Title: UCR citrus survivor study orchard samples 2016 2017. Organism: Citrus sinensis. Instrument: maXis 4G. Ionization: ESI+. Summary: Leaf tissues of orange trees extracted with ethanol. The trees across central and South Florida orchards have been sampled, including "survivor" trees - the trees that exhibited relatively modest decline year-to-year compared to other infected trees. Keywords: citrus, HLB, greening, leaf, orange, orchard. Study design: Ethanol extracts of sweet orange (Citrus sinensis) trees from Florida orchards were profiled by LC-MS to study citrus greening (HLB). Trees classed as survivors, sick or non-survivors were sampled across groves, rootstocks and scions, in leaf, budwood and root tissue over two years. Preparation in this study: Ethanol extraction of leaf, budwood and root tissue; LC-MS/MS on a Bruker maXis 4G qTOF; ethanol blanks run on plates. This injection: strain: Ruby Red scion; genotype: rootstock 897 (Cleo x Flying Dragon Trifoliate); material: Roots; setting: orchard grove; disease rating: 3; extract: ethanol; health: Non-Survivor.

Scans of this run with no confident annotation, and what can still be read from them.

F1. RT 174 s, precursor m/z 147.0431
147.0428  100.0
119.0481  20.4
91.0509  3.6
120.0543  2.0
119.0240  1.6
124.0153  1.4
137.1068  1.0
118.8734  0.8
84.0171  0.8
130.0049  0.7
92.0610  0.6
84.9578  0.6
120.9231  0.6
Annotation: The ion is C9H7O2+. A better scan would help confirm this. (p = 0.96).
Peak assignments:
- 147.0428 = C9H7O2+ precursor
- 119.0481 = C8H7O+

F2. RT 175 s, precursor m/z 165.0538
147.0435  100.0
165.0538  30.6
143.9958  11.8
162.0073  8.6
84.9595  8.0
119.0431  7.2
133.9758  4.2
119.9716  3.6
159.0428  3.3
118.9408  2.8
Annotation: The ion is C9H9O3+. A better scan would help confirm this. (p = 0.95).
Peak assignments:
- 165.0538 = C9H9O3+ precursor
- 147.0435 = C9H7O2+

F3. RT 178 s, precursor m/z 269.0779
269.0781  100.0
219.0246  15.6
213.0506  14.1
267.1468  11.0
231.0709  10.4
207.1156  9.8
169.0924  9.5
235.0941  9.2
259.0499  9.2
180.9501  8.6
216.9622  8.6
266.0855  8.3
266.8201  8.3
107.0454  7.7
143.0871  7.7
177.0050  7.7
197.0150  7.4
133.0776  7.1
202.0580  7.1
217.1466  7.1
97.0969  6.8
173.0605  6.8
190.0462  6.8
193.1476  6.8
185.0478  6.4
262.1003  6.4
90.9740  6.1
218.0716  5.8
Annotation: Best ion formula, uncertain: C14H14NaO4+. This ion alone may not settle the call.
